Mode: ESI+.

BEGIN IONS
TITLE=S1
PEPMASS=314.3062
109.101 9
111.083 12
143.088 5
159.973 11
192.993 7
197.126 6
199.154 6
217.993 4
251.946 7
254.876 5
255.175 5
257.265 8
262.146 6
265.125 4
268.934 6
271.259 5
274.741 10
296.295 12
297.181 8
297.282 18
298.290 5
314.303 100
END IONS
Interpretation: Ion formula probably C19H40NO2+. RT 679 s.

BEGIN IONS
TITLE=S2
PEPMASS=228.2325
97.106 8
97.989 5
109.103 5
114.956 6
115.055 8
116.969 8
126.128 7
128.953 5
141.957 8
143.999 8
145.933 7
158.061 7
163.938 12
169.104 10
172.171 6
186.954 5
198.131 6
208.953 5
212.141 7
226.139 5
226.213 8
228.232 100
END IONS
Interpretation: Ion formula probably C14H30NO+. This scan alone may not settle the call. RT 709 s.

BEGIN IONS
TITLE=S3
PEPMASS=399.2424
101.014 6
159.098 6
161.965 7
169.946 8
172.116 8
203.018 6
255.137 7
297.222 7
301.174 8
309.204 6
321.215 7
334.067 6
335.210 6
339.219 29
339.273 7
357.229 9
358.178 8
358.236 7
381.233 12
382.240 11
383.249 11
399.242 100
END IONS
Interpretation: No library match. Ranked ion formulas (unconfirmed): C19H35N4O3S+ 0.11. Precursor loses H2O to 381.233, C2H2O to 357.229, C2H4O2 to 339.219. RT 715 s.

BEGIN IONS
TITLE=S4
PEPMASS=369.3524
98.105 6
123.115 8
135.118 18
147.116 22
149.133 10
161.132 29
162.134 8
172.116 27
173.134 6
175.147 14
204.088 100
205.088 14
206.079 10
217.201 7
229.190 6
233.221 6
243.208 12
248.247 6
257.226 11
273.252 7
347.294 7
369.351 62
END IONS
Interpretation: Ion formula probably C27H45+. This scan alone may not settle the call. RT 723 s.

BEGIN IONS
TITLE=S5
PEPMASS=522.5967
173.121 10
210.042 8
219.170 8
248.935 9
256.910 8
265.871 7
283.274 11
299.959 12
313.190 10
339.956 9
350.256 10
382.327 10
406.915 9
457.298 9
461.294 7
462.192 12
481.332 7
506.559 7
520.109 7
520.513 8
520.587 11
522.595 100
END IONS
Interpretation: Ion formula probably C36H76N+. This scan alone may not settle the call. RT 725 s.

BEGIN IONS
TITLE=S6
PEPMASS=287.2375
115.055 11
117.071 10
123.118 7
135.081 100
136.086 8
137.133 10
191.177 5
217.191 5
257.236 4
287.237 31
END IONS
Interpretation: Ion C20H31O+, likely [M+H]+ of C20H30O; structure open. RT 730 s.
Fragment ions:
  287.237 precursor
  137.133 C10H17+
  135.081 C9H11O+
  123.118 C9H15+
  117.071 C9H9+
  115.055 C9H7+

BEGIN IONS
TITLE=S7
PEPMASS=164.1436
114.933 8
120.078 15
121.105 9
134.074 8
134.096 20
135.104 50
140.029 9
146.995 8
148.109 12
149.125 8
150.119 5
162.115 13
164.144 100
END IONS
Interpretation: Ion formula C11H18N+; adduct and structure open. This scan alone may not settle the call. RT 730 s.

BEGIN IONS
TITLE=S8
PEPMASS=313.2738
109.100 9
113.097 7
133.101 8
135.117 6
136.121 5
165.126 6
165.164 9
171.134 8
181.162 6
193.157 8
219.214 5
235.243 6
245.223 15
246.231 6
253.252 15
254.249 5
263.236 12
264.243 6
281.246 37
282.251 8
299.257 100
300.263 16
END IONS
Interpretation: Ion C19H37O3+, likely [M+H]+ of C19H36O3; structure open. Likely class: Fatty Acyls. RT 731 s.
Ranked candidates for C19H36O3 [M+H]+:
  Methyl 10-oxooctadecanoate, CCCCCCCCC(=O)CCCCCCCCC(=O)OC (44%)
  something else (56%)
Fragment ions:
  299.257 C18H35O3+ loss of CH2
  281.246 C18H33O2+ loss of CH4O
  263.236 C18H31O+ loss of CH6O2
  253.252 C17H33O+ loss of C2H4O2
  245.223 C18H29+ loss of CH8O3
  235.243 C17H31+ loss of C2H6O3
  165.164 C12H21+
  165.126 C11H17O+
  135.117 C10H15+
  133.101 C10H13+
  113.097 C7H13O+
  109.100 C8H13+

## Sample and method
Organism: Streptococcus vestibularis
Acquired on: maXis
Material: biofilm extract
Project: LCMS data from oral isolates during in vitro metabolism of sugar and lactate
